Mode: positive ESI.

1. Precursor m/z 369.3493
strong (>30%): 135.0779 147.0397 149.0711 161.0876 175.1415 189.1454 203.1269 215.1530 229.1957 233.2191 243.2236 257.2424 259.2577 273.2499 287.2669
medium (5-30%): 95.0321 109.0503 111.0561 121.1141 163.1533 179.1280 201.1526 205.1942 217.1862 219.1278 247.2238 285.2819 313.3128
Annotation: Composition C27H45+; not identified further. A better scan would help confirm this. Much of the strong signal is not assigned to this ion. Observed at 28.2 min.

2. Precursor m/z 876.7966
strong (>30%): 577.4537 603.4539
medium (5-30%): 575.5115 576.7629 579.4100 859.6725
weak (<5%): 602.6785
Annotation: Tentative composition C55H106NO6+. A better scan would help confirm this. Much of the strong signal is not assigned to this ion. Observed at 28.2 min.

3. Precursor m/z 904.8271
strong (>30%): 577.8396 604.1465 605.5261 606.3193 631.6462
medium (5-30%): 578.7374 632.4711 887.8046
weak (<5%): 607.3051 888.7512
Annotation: Tentative composition C57H110NO6+. Much of the strong signal is not assigned to this ion. Observed at 28.2 min.

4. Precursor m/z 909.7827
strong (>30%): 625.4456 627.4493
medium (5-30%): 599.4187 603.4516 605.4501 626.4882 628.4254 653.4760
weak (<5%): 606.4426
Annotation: Composition C57H106NaO6+; not identified further. A better scan would help confirm this. Observed at 28.3 min.

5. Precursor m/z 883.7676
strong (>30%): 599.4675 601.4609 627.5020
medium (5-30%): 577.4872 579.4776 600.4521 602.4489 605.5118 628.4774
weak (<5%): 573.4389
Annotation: Composition C55H104NaO6+; not identified further. A better scan would help confirm this. Observed at 28.3 min.

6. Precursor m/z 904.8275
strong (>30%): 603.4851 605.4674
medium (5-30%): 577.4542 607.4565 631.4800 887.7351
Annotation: Tentative composition C57H110NO6+. A better scan would help confirm this. Much of the strong signal is not assigned to this ion. Observed at 28.4 min.

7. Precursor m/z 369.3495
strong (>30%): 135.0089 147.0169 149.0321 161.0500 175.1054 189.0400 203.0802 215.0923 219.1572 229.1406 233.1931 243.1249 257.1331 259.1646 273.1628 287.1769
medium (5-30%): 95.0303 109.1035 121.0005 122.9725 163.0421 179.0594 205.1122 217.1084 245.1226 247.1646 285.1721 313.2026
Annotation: Composition C27H45+; not identified further. A better scan would help confirm this. Much of the strong signal is not assigned to this ion. Observed at 28.4 min.

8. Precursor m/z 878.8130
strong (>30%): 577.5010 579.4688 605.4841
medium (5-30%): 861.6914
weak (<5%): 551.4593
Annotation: Composition C55H108NO6+; not identified further. A better scan would help confirm this. Much of the strong signal is not assigned to this ion. Observed at 28.4 min.

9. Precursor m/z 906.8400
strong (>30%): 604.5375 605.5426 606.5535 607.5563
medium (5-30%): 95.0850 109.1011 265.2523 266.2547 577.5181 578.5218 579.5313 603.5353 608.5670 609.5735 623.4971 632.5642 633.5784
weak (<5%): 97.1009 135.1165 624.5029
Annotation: Tentative composition C57H110NO6+. What was isolated is the M+2 isotope of that ion. Observed at 28.4 min.

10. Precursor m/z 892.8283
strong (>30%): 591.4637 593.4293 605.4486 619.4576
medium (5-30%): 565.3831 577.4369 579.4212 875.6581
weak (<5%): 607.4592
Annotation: Tentative composition C56H110NO6+. Much of the strong signal is not assigned to this ion. Observed at 28.5 min.

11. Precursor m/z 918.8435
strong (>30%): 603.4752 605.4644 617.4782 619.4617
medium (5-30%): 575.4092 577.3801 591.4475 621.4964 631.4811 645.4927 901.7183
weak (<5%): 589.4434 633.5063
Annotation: Tentative composition C58H112NO6+. Much of the strong signal is not assigned to this ion. Observed at 28.6 min.

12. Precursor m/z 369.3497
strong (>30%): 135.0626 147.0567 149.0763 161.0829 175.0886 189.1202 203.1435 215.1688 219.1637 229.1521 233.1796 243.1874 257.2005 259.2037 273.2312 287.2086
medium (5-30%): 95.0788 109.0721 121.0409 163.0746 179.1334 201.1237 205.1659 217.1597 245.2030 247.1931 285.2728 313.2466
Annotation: Composition C27H45+; not identified further. A better scan would help confirm this. Much of the strong signal is not assigned to this ion. Observed at 28.6 min.

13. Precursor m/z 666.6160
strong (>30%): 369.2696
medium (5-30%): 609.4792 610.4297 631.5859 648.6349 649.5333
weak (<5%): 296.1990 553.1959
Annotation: Composition C45H80NO2+; not identified further. A better scan would help confirm this. Observed at 28.6 min.

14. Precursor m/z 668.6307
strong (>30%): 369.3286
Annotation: Tentative composition C45H82NO2+. A better scan would help confirm this. Much of the strong signal is not assigned to this ion. Observed at 28.6 min.

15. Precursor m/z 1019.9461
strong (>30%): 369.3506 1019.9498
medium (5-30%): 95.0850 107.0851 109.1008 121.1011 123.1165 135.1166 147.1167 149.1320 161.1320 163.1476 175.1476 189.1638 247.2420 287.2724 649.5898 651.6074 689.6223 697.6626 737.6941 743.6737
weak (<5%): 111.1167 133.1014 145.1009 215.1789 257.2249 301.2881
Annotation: Likely formula C72H122O2 ([M+H]+, ion C72H123O2+). A better scan would help confirm this. Observed at 28.7 min.
Assigned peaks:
- m/z 1019.9498 C72H123O2+ precursor
- m/z 737.6941 C54H89+
- m/z 697.6626 C51H85+
- m/z 689.6223 C48H81O2+
- m/z 651.6074 C45H79O2+
- m/z 649.5898 C45H77O2+
- m/z 369.3506 C27H45+
- m/z 301.2881 C22H37+
- m/z 287.2724 C21H35+
- m/z 257.2249 C19H29+
- m/z 247.2420 C18H31+
- m/z 215.1789 C16H23+
- m/z 189.1638 C14H21+
- m/z 175.1476 C13H19+
- m/z 163.1476 C12H19+
- m/z 161.1320 C12H17+
- m/z 149.1320 C11H17+
- m/z 147.1167 C11H15+
- m/z 145.1009 C11H13+
- m/z 135.1166 C10H15+
- m/z 133.1014 C10H13+
- m/z 123.1165 C9H15+
- m/z 121.1011 C9H13+
- m/z 111.1167 C8H15+
- m/z 109.1008 C8H13+
- m/z 107.0851 C8H11+
- m/z 95.0850 C7H11+
Candidates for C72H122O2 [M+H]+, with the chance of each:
- CC(C)CCCC(C)C1CCC2C3CC=C4CC(CCCCCCCCC=CCCCCCCCC(=O)OC5CCC6(C)C(=CCC7C6CCC6(C)C(C(C)CCCC(C)C)CCC76)C5)CCC4(C)C3CCC12C, p=25%
- other, p=75%

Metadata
Sample origin: Homo sapiens
Acquired on: LTQ Velos ETD
Study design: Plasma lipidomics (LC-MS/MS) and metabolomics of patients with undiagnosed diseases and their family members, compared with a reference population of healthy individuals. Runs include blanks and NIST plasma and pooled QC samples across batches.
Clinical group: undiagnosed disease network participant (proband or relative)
Method: LC-MS/MS lipidomics, positive mode
Material: blood plasma
Dataset: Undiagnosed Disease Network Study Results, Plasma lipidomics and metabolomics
